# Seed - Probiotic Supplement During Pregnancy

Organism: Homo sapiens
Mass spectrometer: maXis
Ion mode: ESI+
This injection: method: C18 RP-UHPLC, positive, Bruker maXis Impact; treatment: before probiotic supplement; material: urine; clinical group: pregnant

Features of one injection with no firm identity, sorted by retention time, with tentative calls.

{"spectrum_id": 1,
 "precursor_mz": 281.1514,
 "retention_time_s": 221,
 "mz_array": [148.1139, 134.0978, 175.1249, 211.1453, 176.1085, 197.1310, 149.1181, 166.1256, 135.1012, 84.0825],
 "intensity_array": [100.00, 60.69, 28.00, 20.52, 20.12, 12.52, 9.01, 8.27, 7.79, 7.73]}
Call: Likely formula C14H20N2O4 ([M+H]+, ion C14H21N2O4+). Confidence 0.82.
Chance of each structure for C14H20N2O4 [M+H]+: CC(=O)NC(CCCCn1c(C)ccc1C=O)C(=O)O (in silico): 0.17; something else: 0.83

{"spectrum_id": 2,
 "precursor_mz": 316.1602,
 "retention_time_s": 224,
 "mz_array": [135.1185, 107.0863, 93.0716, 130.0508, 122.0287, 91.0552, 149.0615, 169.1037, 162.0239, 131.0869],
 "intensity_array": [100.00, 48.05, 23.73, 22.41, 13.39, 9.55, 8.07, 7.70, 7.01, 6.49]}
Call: Tentative composition C15H26NO4S+. This scan alone may not settle the call. Confidence 0.75.

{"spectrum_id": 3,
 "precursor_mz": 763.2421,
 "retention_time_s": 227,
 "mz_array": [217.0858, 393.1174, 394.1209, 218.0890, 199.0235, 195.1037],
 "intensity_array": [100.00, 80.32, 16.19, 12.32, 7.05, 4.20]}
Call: Tentative composition C34H44NaO18+. Another ion of the same compound would help confirm this. Confidence 0.63.

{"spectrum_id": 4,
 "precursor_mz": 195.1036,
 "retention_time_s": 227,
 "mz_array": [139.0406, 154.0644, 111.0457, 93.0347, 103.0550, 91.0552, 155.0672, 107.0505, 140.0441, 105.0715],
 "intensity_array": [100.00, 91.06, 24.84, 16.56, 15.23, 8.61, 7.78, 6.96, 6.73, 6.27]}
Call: The ion is C11H15O3+. Likely class: Phenols. Confidence 1.00.

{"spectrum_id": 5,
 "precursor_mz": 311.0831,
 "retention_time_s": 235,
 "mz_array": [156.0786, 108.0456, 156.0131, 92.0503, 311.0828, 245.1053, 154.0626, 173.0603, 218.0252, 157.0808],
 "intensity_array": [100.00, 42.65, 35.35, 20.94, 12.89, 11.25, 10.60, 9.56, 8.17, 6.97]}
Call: [M+H]+ of C12H14N4O4S, probably Sulfadimethoxine, COc1cc(NS(=O)(=O)c2ccc(N)cc2)nc(OC)n1. Likely class: Benzene and substituted derivatives. Confidence 0.79.
Chance of each structure for C12H14N4O4S [M+H]+: Sulfadimethoxine, COc1cc(NS(=O)(=O)c2ccc(N)cc2)nc(OC)n1: 0.79; sulphamoprine, COc1cc(OC)nc(NS(=O)(=O)c2ccc(N)cc2)n1: 0.09; Sulfadoxine, COc1ncnc(NS(=O)(=O)c2ccc(N)cc2)c1OC: 0.05; something else: 0.07

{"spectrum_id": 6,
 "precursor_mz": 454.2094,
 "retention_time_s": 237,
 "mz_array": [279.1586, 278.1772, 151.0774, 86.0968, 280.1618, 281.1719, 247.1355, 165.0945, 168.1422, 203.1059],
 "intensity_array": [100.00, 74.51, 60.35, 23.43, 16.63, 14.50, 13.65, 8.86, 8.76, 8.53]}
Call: Likely formula C22H31NO9 ([M+H]+, ion C22H32NO9+). This scan alone may not settle the call. Confidence 0.82.
Chance of each structure for C22H31NO9 [M+H]+: O=C(O)C1OC(Oc2cc(CCCCC(=O)N3CCCCC3)ccc2O)C(O)C(O)C1O (in silico): 0.07; O=C(O)C1OC(Oc2ccc(CCCCC(=O)N3CCCCC3)cc2O)C(O)C(O)C1O (in silico): 0.06; something else: 0.87

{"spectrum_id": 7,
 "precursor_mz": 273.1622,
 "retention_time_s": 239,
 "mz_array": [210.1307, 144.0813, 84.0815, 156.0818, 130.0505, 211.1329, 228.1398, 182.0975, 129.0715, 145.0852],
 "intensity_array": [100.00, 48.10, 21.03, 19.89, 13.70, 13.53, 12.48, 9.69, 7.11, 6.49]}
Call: Tentative composition C16H21N2O2+. This spectrum alone may not be enough to confirm it. Confidence 0.66.
Chance of each structure for C16H20N2O2 [M+H]+: CC(C)CC1NC(C(=O)O)Cc2c1[nH]c1ccccc21: 0.16; CCCCC1NC(C(=O)O)Cc2c1[nH]c1ccccc21: 0.04; something else: 0.80

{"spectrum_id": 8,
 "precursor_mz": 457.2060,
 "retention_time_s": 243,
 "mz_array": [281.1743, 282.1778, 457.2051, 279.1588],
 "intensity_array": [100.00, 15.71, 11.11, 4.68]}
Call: Likely formula C20H34O10 ([M+Na]+, ion C20H34NaO10+). Another ion of the same compound would help confirm this. Confidence 0.85.

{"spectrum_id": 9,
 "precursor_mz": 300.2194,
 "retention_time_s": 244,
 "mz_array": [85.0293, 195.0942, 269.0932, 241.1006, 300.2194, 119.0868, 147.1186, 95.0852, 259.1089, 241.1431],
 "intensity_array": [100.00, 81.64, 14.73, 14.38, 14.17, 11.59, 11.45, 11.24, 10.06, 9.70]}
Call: The ion is C16H30NO4+.

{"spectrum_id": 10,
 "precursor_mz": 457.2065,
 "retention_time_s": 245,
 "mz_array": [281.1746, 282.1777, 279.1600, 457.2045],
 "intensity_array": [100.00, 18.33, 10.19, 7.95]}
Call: Likely formula C20H34O10 ([M+Na]+, ion C20H34NaO10+). Another ion of the same compound would help confirm this. Confidence 0.81.

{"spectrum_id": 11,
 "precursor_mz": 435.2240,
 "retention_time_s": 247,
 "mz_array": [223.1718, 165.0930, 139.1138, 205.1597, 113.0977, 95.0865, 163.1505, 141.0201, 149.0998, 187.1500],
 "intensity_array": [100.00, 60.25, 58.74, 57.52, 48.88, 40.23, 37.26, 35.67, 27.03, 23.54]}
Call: Likely formula C20H34O10 ([M+H]+, ion C20H35O10+). Confidence 0.87.

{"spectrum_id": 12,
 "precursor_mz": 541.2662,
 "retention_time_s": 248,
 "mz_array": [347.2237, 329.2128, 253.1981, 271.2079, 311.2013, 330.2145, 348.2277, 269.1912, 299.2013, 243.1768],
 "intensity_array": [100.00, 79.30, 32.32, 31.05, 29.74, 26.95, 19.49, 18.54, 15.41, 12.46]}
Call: Tentatively CC12CCC(OC3OC(C(=O)O)C(O)C(O)C3O)CC1CCC1C2C(=O)CC2(C)C1CCC2(O)C(=O)CO or a related isomer (C27H40O11, [M+H]+). Likely class: Steroids and steroid derivatives. Confidence 0.51.
Chance of each structure for C27H40O11 [M+H]+: CC12CCC(OC3OC(C(=O)O)C(O)C(O)C3O)CC1CCC1C2C(=O)CC2(C)C1CCC2(O)C(=O)CO: 0.33; CC12CCC(O)CC1CCC1C2C(=O)CC2(C)C1CCC2(O)C(=O)COC1OC(C(=O)O)C(O)C(O)C1O: 0.23; something else: 0.44

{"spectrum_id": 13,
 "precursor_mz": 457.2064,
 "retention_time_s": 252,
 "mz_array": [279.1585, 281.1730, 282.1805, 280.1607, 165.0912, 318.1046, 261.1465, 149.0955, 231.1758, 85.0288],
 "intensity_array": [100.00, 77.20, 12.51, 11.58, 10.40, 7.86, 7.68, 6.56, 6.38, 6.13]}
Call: Tentative composition C20H34NaO10+. Another ion of the same compound would help confirm this. Confidence 0.62.

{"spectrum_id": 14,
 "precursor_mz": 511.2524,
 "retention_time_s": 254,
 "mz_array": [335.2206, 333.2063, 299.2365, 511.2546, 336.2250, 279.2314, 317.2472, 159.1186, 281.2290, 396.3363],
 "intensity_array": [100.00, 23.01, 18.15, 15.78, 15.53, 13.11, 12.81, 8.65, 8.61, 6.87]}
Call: Tentative composition C24H40NaO10+. Confidence 0.51.

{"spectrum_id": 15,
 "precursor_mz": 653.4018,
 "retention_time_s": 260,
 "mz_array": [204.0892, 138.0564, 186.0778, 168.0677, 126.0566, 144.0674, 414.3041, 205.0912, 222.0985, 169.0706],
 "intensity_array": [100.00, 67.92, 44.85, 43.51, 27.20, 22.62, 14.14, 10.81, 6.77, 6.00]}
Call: Tentatively CC(=O)NC1C(OC2CCC3(C)C(C2)CC(O)C2C3CCC3(C)C(C(C)CCC(=O)NCC(=O)O)CCC23)OC(CO)C(O)C1O or a related isomer (C34H56N2O10, [M+H]+). Likely class: Steroids and steroid derivatives. Confidence 0.50.
Chance of each structure for C34H56N2O10 [M+H]+: CC(=O)NC1C(OC2CC3CC(O)CCC3(C)C3CCC4(C)C(C(C)CCC(=O)NCC(=O)O)CCC4C23)OC(CO)C(O)C1O: 0.30; CC(=O)NC1C(OC2CCC3(C)C(C2)CC(O)C2C3CCC3(C)C(C(C)CCC(=O)NCC(=O)O)CCC23)OC(CO)C(O)C1O: 0.20; something else: 0.50

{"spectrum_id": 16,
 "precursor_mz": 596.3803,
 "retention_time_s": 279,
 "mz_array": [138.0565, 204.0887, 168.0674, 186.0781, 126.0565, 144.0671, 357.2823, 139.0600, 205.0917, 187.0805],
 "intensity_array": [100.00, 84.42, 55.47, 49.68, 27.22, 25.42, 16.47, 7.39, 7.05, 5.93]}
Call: Tentatively CC(=O)NC1C(OC2CC3C4CCC(C(C)CCC(=O)O)C4(C)CCC3C3(C)CCC(O)CC23)OC(CO)C(O)C1O or a related isomer (C32H53NO9, [M+H]+). Likely class: Steroids and steroid derivatives. Confidence 0.52.
Chance of each structure for C32H53NO9 [M+H]+: CC(=O)NC1C(OC2CC3C4CCC(C(C)CCC(=O)O)C4(C)CCC3C3(C)CCC(O)CC23)OC(CO)C(O)C1O: 0.11; CC(=O)NC1C(OC2CCC3(C)C(C2)CC(O)C2C3CCC3(C)C(C(C)CCC(=O)O)CCC23)OC(CO)C(O)C1O: 0.08; CC(=O)NC1C(OC2CC3CC(O)CCC3(C)C3CCC4(C)C(C(C)CCC(=O)O)CCC4C23)OC(CO)C(O)C1O: 0.05; CC(=O)NC1C(OC2CCC3(C)C(CCC4C3CC(O)C3(C)C(C(C)CCC(=O)O)CCC43)C2)OC(CO)C(O)C1O: 0.05; CC(=O)NC1C(OC2CCC3(C)C(C2)C(O)CC2C4CCC(C(C)CCC(=O)O)C4(C)CCC23)OC(CO)C(O)C1O: 0.04; something else: 0.67

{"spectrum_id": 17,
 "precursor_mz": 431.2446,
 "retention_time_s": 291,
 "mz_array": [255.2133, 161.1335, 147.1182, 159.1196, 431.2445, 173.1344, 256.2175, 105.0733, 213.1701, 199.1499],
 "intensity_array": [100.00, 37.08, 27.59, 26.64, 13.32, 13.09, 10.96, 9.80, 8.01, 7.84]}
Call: Likely Androsterone glucuronide, CC12CCC3C(CCC4CC(OC5OC(C(=O)O)C(O)C(O)C5O)CCC43C)C1CCC2=O or a close isomer (C25H38O8, [M+H-2H2O]+). Likely class: Steroids and steroid derivatives. Confidence 0.81.
Chance of each structure for C25H38O8 [M+H-2H2O]+: Androsterone glucuronide, CC12CCC3C(CCC4CC(OC5OC(C(=O)O)C(O)C(O)C5O)CCC43C)C1CCC2=O: 0.81; 5alpha-dihydrotestosterone 17-O-(beta-glucuronate), CC12CCC(=O)CC1CCC1C2CCC2(C)C(OC3OC(C(=O)O)C(O)C(O)C3O)CCC12: 0.06; something else: 0.13

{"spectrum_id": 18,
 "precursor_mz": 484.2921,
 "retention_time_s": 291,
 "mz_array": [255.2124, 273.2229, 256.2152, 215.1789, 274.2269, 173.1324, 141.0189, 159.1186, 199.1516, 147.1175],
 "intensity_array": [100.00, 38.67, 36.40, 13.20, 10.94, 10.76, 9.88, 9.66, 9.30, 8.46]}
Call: Likely Androsterone glucuronide, CC12CCC3C(CCC4CC(OC5OC(C(=O)O)C(O)C(O)C5O)CCC43C)C1CCC2=O or a close isomer (C25H38O8, [M+NH4]+). Likely class: Steroids and steroid derivatives. Confidence 0.73.
Chance of each structure for C25H38O8 [M+NH4]+: Androsterone glucuronide, CC12CCC3C(CCC4CC(OC5OC(C(=O)O)C(O)C(O)C5O)CCC43C)C1CCC2=O: 0.73; 5alpha-dihydrotestosterone 17-O-(beta-glucuronate), CC12CCC(=O)CC1CCC1C2CCC2(C)C(OC3OC(C(=O)O)C(O)C(O)C3O)CCC12: 0.05; something else: 0.22

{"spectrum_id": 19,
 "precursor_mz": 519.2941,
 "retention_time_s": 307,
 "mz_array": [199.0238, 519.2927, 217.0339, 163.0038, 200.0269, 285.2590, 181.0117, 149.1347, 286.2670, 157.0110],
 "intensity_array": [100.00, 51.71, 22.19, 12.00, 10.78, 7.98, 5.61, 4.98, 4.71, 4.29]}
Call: Candidate ion formulas, none certain: C28H43N2O5S+ (score 0.14, explains 97%).

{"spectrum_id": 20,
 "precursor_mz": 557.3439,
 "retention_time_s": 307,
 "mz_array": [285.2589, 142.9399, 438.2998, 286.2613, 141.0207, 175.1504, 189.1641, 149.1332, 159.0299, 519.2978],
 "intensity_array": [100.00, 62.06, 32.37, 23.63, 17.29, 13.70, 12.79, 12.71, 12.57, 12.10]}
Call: Likely formula C28H45NO9 ([M+NH4]+, ion C28H49N2O9+). This scan alone may not settle the call. Confidence 0.71.

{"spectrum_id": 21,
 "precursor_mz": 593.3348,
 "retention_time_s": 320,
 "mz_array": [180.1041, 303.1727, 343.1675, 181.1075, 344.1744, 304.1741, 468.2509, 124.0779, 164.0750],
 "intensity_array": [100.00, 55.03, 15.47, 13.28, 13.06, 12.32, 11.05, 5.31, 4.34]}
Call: Tentatively Urobilinogen, CCC1=C(C)C(Cc2[nH]c(Cc3[nH]c(CC4NC(=O)C(C)=C4CC)c(C)c3CCC(=O)O)c(CCC(=O)O)c2C)NC1=O (C33H44N4O6, [M+H]+). Likely class: Tetrapyrroles and derivatives. Confidence 0.65.
Chance of each structure for C33H44N4O6 [M+H]+: Urobilinogen, CCC1=C(C)C(Cc2[nH]c(Cc3[nH]c(CC4NC(=O)C(C)=C4CC)c(C)c3CCC(=O)O)c(CCC(=O)O)c2C)NC1=O: 0.65; CCC1=C(C)C(Cc2[nH]c(Cc3[nH]c(CC4NC(=O)C(CC)=C4C)c(C)c3CCC(=O)O)c(CCC(=O)O)c2C)NC1=O: 0.06; something else: 0.29

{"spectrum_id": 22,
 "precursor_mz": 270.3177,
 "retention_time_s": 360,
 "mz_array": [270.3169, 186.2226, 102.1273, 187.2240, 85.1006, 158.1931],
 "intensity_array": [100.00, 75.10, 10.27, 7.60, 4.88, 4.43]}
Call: The ion is C18H40N+. Likely class: Organonitrogen compounds. This scan alone may not settle the call. Confidence 0.98.

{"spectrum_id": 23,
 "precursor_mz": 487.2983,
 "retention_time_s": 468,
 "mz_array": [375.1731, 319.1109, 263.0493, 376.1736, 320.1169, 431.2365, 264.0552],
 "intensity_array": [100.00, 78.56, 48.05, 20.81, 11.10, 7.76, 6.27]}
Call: Tentatively CC(C)(C)c1cc2c(c(C(C)(C)C)c1)OP(=O)(O)Oc1c(cc(C(C)(C)C)cc1C(C)(C)C)C2 (C29H43O4P, [M+H]+). Likely class: Organic phosphoric acids and derivatives. Confidence 0.53.
Chance of each structure for C29H43O4P [M+H]+: CC(C)(C)c1cc2c(c(C(C)(C)C)c1)OP(=O)(O)Oc1c(cc(C(C)(C)C)cc1C(C)(C)C)C2: 0.53; CC(C)(C)c1ccc2c(C(C)(C)C)c1Cc1c(C(C)(C)C)ccc(c1C(C)(C)C)OP(=O)(O)O2: 0.04; COP1(=O)Oc2c(cc(C(C)(C)C)cc2C(C)(C)C)-c2cc(C(C)(C)C)cc(C(C)(C)C)c2O1: 0.04; CC(C)(C)c1cc2c(c(C(C)(C)C)c1)Cc1c(cc(C(C)(C)C)cc1C(C)(C)C)OP(=O)(O)O2: 0.04; something else: 0.35

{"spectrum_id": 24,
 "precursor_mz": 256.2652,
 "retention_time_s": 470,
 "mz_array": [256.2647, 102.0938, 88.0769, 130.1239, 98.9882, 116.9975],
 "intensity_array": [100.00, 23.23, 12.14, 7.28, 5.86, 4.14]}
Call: The ion is C16H34NO+. This scan alone may not settle the call.

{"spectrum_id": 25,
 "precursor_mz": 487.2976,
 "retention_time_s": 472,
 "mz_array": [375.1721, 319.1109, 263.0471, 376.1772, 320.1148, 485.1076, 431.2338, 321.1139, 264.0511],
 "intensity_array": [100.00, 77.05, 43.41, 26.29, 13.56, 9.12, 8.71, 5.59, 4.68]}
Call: Tentative composition C29H44O4P+. This scan alone may not settle the call.
